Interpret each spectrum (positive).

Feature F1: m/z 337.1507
319.1400/5 = C15H19N4O4+ (loss of H2O),274.1190/5 = C14H16N3O3+ (loss of CH5NO2),217.0974/6 = C12H13N2O2+,205.0972/20 = C11H13N2O2+,177.1025/97 = C10H13N2O+,172.0718/10 = C6H10N3O3+,155.0453/7 = C6H7N2O3+,133.0609/18 = C4H9N2O3+,129.1024/8 = C6H13N2O+,127.0504/13 = C5H7N2O2+,120.0809/100 = C8H10N+,116.0708/5 = C5H10NO2+,86.0966/16 = C5H12N+,84.0810/11 = C5H10N+,84.0444/6 = C4H6NO+,76.0396/7 = C2H6NO2+,72.0810/12 = C4H10N+,70.0655/20 = C4H8N+
Call: [M+H]+ of C15H20N4O5; a weak lead is NCC(=O)NC(Cc1ccccc1)C(=O)NCC(=O)NCC(=O)O or something close to it. Class: Polypeptides. Estimated probability 0.51. Retention time: 0.7 min.
Candidates for C15H20N4O5 [M+H]+, with the chance of each: NCC(=O)NC(Cc1ccccc1)C(=O)NCC(=O)NCC(=O)O 51%; not listed 49%

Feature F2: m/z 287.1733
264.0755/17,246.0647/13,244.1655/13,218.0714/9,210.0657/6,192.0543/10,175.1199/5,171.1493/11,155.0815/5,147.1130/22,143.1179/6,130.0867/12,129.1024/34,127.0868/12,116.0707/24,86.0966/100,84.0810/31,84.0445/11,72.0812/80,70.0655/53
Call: Low-mass fragments fit 171.1493 C9H19N2O+, 155.0815 C7H11N2O2+, 147.1130 C6H15N2O2+, 143.1179 C7H15N2O+, 130.0867 C6H12NO2+, 129.1024 C6H13N2O+, 127.0868 C6H11N2O+, 116.0707 C5H10NO2+, 86.0966 C5H12N+, 84.0810 C5H10N+, 84.0445 C4H6NO+, 72.0812 C4H10N+, 70.0655 C4H8N+. Retention time: 1.6 min.

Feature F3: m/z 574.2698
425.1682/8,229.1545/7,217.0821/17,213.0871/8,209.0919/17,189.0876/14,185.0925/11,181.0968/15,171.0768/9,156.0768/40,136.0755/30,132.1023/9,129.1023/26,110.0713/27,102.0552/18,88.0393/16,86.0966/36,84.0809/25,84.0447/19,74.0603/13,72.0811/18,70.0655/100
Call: Low-mass fragments fit 171.0768 C7H11N2O3+, 156.0768 C6H10N3O2+, 132.1023 C6H14NO2+, 129.1023 C6H13N2O+, 110.0713 C5H8N3+, 102.0552 C4H8NO2+, 88.0393 C3H6NO2+, 86.0966 C5H12N+, 84.0809 C5H10N+, 84.0447 C4H6NO+, 74.0603 C3H8NO+, 72.0811 C4H10N+, 70.0655 C4H8N+. Retention time: 2.1 min.

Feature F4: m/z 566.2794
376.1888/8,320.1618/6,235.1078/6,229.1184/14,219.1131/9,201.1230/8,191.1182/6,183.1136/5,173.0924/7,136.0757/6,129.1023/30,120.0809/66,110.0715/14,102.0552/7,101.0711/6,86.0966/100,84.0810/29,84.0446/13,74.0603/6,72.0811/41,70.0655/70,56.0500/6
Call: Low-mass fragments fit 173.0924 C7H13N2O3+, 136.0757 C8H10NO+, 129.1023 C6H13N2O+, 120.0809 C8H10N+, 110.0715 C5H8N3+, 102.0552 C4H8NO2+, 101.0711 C4H9N2O+, 86.0966 C5H12N+, 84.0810 C5H10N+, 84.0446 C4H6NO+, 74.0603 C3H8NO+, 72.0811 C4H10N+, 70.0655 C4H8N+, 56.0500 C3H6N+. Retention time: 2.8 min.

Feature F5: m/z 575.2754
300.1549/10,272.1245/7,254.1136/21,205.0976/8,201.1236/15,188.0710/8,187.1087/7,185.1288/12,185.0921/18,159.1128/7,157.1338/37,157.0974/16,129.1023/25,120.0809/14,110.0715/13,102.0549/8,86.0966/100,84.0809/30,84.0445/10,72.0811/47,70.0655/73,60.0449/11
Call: Candidate ion formulas, none certain: C25H43N4O9S+, score 0.08. Low-mass fragments fit 159.1128 C7H15N2O2+, 157.1338 C8H17N2O+, 157.0974 C7H13N2O2+, 129.1023 C6H13N2O+, 120.0809 C8H10N+, 110.0715 C5H8N3+, 102.0549 C4H8NO2+, 86.0966 C5H12N+, 84.0809 C5H10N+, 84.0445 C4H6NO+, 72.0811 C4H10N+, 70.0655 C4H8N+, 60.0449 C2H6NO+. Retention time: 2.9 min.

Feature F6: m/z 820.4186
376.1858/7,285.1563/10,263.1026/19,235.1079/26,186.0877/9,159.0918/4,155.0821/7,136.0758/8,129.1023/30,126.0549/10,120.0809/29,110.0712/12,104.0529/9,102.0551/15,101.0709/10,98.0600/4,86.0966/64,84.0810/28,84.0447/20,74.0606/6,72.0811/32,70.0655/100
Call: Low-mass fragments fit 155.0821 C7H11N2O2+, 136.0758 C8H10NO+, 129.1023 C6H13N2O+, 126.0549 C6H8NO2+, 120.0809 C8H10N+, 110.0712 C5H8N3+, 102.0551 C4H8NO2+, 101.0709 C4H9N2O+, 86.0966 C5H12N+, 84.0810 C5H10N+, 84.0447 C4H6NO+, 74.0606 C3H8NO+, 72.0811 C4H10N+, 70.0655 C4H8N+. Retention time: 3.1 min.

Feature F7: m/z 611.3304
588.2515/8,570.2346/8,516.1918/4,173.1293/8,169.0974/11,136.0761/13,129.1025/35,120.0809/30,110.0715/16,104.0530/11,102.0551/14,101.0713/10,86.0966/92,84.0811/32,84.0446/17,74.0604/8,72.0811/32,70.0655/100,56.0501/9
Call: Low-mass fragments fit 169.0974 C8H13N2O2+, 136.0761 C8H10NO+, 129.1025 C6H13N2O+, 120.0809 C8H10N+, 110.0715 C5H8N3+, 102.0551 C4H8NO2+, 101.0713 C4H9N2O+, 86.0966 C5H12N+, 84.0811 C5H10N+, 84.0446 C4H6NO+, 74.0604 C3H8NO+, 72.0811 C4H10N+, 70.0655 C4H8N+, 56.0501 C3H6N+. Retention time: 3.4 min.

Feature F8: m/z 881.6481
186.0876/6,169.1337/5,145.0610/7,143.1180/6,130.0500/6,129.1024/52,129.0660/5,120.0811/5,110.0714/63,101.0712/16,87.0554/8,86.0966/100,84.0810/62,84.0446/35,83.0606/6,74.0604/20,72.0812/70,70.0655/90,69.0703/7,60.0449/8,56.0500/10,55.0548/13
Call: Low-mass fragments fit 169.1337 C9H17N2O+, 145.0610 C5H9N2O3+, 143.1180 C7H15N2O+, 130.0500 C5H8NO3+, 129.1024 C6H13N2O+, 129.0660 C5H9N2O2+, 110.0714 C5H8N3+, 101.0712 C4H9N2O+, 87.0554 C3H7N2O+, 86.0966 C5H12N+, 84.0810 C5H10N+, 84.0446 C4H6NO+, 83.0606 C4H7N2+, 74.0604 C3H8NO+, 72.0812 C4H10N+, 70.0655 C4H8N+, 69.0703 C5H9+, 60.0449 C2H6NO+, 56.0500 C3H6N+, 55.0548 C4H7+. Retention time: 3.5 min.

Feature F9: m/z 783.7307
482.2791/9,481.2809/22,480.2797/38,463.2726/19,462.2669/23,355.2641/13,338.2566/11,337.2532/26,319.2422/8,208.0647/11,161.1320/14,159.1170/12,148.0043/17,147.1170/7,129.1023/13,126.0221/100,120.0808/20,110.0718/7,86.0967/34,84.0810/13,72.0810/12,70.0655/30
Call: Low-mass fragments fit 161.1320 C12H17+, 159.1170 C12H15+, 147.1170 C11H15+, 129.1023 C6H13N2O+, 120.0808 C8H10N+, 86.0967 C5H12N+, 84.0810 C5H10N+, 72.0810 C4H10N+, 70.0655 C4H8N+. Retention time: 3.6 min.

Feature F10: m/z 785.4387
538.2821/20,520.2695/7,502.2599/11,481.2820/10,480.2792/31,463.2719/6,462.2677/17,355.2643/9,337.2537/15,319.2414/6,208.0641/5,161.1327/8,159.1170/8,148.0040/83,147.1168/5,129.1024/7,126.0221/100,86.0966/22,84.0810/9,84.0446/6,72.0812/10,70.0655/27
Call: Low-mass fragments fit 161.1327 C12H17+, 159.1170 C12H15+, 129.1024 C6H13N2O+, 86.0966 C5H12N+, 84.0810 C5H10N+, 84.0446 C4H6NO+, 72.0812 C4H10N+, 70.0655 C4H8N+. Retention time: 3.8 min.

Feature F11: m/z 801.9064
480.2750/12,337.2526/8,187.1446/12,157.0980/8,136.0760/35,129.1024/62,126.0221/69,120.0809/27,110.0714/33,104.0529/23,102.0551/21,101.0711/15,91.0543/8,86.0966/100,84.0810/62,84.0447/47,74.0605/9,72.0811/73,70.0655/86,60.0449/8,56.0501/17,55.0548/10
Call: Low-mass fragments fit 136.0760 C8H10NO+, 129.1024 C6H13N2O+, 120.0809 C8H10N+, 110.0714 C5H8N3+, 102.0551 C4H8NO2+, 101.0711 C4H9N2O+, 91.0543 C7H7+, 86.0966 C5H12N+, 84.0810 C5H10N+, 84.0447 C4H6NO+, 74.0605 C3H8NO+, 72.0811 C4H10N+, 70.0655 C4H8N+, 60.0449 C2H6NO+, 56.0501 C3H6N+, 55.0548 C4H7+. Retention time: 3.8 min.

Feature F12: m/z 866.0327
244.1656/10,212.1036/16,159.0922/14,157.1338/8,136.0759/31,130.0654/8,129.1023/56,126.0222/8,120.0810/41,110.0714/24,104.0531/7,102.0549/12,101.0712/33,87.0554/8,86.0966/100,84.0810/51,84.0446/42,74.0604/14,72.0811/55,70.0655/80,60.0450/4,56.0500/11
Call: Low-mass fragments fit 159.0922 C10H11N2+, 157.1338 C8H17N2O+, 136.0759 C8H10NO+, 130.0654 C9H8N+, 129.1023 C6H13N2O+, 120.0810 C8H10N+, 110.0714 C5H8N3+, 102.0549 C4H8NO2+, 101.0712 C4H9N2O+, 87.0554 C3H7N2O+, 86.0966 C5H12N+, 84.0810 C5H10N+, 84.0446 C4H6NO+, 74.0604 C3H8NO+, 72.0811 C4H10N+, 70.0655 C4H8N+, 56.0500 C3H6N+. Retention time: 3.9 min.

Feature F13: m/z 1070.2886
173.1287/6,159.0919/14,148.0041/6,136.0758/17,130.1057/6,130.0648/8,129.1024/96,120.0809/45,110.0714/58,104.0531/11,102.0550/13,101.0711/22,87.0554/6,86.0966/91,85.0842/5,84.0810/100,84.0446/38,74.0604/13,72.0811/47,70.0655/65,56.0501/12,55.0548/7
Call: Low-mass fragments fit 173.1287 C8H17N2O2+, 159.0919 C10H11N2+, 136.0758 C8H10NO+, 130.0648 C9H8N+, 129.1024 C6H13N2O+, 120.0809 C8H10N+, 110.0714 C5H8N3+, 102.0550 C4H8NO2+, 101.0711 C4H9N2O+, 87.0554 C3H7N2O+, 86.0966 C5H12N+, 84.0810 C5H10N+, 84.0446 C4H6NO+, 74.0604 C3H8NO+, 72.0811 C4H10N+, 70.0655 C4H8N+, 56.0501 C3H6N+, 55.0548 C4H7+. Retention time: 3.9 min.

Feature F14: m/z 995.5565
497.2776/5,496.2737/33,479.2652/4,478.2636/17,464.2843/15,460.2545/12,371.2598/5,353.2480/9,335.2370/13,208.0641/9,159.1169/5 = C12H15+,136.0759/8 = C8H10NO+,129.1023/21 = C6H13N2O+,128.0179/4,126.0222/100,120.0809/13 = C8H10N+,110.0717/8,86.0966/24 = C5H12N+,84.0811/19 = C5H10N+,84.0446/10 = C4H6NO+,72.0811/12 = C4H10N+,70.0655/23 = C4H8N+
Call: Ion C44H89N2O18P2+, likely [2M+H]+ of C22H44NO9P; structure open. Another ion of the same compound would help confirm this. Estimated probability 0.72. Retention time: 3.9 min.

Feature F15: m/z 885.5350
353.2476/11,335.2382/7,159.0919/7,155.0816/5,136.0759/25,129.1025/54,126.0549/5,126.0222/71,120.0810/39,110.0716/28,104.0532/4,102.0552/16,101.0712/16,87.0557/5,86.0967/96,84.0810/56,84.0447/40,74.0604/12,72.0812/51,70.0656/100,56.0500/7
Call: Low-mass fragments fit 159.0919 C10H11N2+, 136.0759 C8H10NO+, 129.1025 C6H13N2O+, 120.0810 C8H10N+, 102.0552 C4H8NO2+, 101.0712 C4H9N2O+, 87.0557 C3H7N2O+, 86.0967 C5H12N+, 84.0810 C5H10N+, 84.0447 C4H6NO+, 74.0604 C3H8NO+, 72.0812 C4H10N+, 70.0656 C4H8N+, 56.0500 C3H6N+. Retention time: 3.9 min.

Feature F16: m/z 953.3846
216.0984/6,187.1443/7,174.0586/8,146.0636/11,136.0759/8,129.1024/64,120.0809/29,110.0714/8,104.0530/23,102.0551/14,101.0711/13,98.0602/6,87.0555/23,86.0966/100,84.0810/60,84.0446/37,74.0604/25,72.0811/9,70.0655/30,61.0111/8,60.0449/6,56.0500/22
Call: Low-mass fragments fit 136.0759 C8H10NO+, 129.1024 C6H13N2O+, 120.0809 C8H10N+, 110.0714 C5H8N3+, 102.0551 C4H8NO2+, 101.0711 C4H9N2O+, 98.0602 C5H8NO+, 87.0555 C3H7N2O+, 86.0966 C5H12N+, 84.0810 C5H10N+, 84.0446 C4H6NO+, 74.0604 C3H8NO+, 72.0811 C4H10N+, 70.0655 C4H8N+, 60.0449 C2H6NO+, 56.0500 C3H6N+. Retention time: 4.0 min.

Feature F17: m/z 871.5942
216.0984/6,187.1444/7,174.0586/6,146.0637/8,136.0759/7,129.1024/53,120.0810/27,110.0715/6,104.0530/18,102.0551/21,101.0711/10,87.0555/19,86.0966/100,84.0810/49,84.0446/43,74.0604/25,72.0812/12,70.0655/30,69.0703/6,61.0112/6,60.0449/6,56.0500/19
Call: Low-mass fragments fit 136.0759 C8H10NO+, 129.1024 C6H13N2O+, 120.0810 C8H10N+, 110.0715 C5H8N3+, 102.0551 C4H8NO2+, 101.0711 C4H9N2O+, 87.0555 C3H7N2O+, 86.0966 C5H12N+, 84.0810 C5H10N+, 84.0446 C4H6NO+, 74.0604 C3H8NO+, 72.0812 C4H10N+, 70.0655 C4H8N+, 69.0703 C5H9+, 60.0449 C2H6NO+, 56.0500 C3H6N+. Retention time: 4.1 min.

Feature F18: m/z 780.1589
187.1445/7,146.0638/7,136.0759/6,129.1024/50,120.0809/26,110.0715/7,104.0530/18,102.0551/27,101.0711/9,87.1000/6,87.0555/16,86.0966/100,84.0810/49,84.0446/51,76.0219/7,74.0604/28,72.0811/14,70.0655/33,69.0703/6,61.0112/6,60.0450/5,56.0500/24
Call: Low-mass fragments fit 136.0759 C8H10NO+, 129.1024 C6H13N2O+, 120.0809 C8H10N+, 110.0715 C5H8N3+, 102.0551 C4H8NO2+, 101.0711 C4H9N2O+, 87.0555 C3H7N2O+, 86.0966 C5H12N+, 84.0810 C5H10N+, 84.0446 C4H6NO+, 74.0604 C3H8NO+, 72.0811 C4H10N+, 70.0655 C4H8N+, 69.0703 C5H9+, 56.0500 C3H6N+. Retention time: 4.1 min.

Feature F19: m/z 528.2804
474.2513/7,464.2828/10,335.2213/15 = C20H31O4+,318.2143/8,317.2113/100 = C20H29O3+,299.1999/15 = C20H27O2+,271.2056/11 = C19H27O+,253.1962/8 = C19H25+,235.1328/9 = C14H19O3+,197.0810/4 = C10H13O4+,161.1329/4 = C12H17+,156.0329/5,147.1169/5 = C11H15+,137.0600/7 = C8H9O2+,135.1168/4 = C10H15+,126.0220/12,109.1014/4 = C8H13+,95.0856/5 = C7H11+,85.0285/6 = C4H5O2+,81.0703/7 = C6H9+
Call: Tentative composition C26H42NO10+. Estimated probability 0.62. Retention time: 4.1 min.

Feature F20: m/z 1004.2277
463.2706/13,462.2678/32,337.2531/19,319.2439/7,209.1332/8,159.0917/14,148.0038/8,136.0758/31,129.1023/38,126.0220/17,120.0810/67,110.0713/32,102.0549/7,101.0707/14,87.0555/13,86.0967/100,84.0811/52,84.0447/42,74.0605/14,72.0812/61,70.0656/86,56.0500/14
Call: Low-mass fragments fit 159.0917 C10H11N2+, 136.0758 C8H10NO+, 129.1023 C6H13N2O+, 120.0810 C8H10N+, 110.0713 C5H8N3+, 102.0549 C4H8NO2+, 101.0707 C4H9N2O+, 87.0555 C3H7N2O+, 86.0967 C5H12N+, 84.0811 C5H10N+, 84.0447 C4H6NO+, 74.0605 C3H8NO+, 72.0812 C4H10N+, 70.0656 C4H8N+, 56.0500 C3H6N+. Retention time: 4.2 min.

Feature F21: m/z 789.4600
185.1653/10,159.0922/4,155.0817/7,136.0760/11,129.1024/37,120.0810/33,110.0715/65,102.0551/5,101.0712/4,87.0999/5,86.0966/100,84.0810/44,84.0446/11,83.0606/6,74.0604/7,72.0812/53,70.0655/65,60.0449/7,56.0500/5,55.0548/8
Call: Low-mass fragments fit 155.0817 C7H11N2O2+, 136.0760 C8H10NO+, 129.1024 C6H13N2O+, 120.0810 C8H10N+, 110.0715 C5H8N3+, 86.0966 C5H12N+, 84.0810 C5H10N+, 84.0446 C4H6NO+, 83.0606 C4H7N2+, 74.0604 C3H8NO+, 72.0812 C4H10N+, 70.0655 C4H8N+, 60.0449 C2H6NO+, 56.0500 C3H6N+, 55.0548 C4H7+. Retention time: 4.4 min.

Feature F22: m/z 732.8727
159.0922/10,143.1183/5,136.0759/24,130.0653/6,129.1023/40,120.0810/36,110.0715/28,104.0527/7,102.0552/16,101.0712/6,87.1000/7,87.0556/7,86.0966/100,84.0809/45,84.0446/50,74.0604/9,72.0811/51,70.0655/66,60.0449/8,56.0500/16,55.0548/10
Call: Low-mass fragments fit 159.0922 C10H11N2+, 143.1183 C7H15N2O+, 136.0759 C8H10NO+, 130.0653 C9H8N+, 129.1023 C6H13N2O+, 120.0810 C8H10N+, 110.0715 C5H8N3+, 102.0552 C4H8NO2+, 101.0712 C4H9N2O+, 87.0556 C3H7N2O+, 86.0966 C5H12N+, 84.0809 C5H10N+, 84.0446 C4H6NO+, 74.0604 C3H8NO+, 72.0811 C4H10N+, 70.0655 C4H8N+, 60.0449 C2H6NO+, 56.0500 C3H6N+, 55.0548 C4H7+. Retention time: 4.5 min.
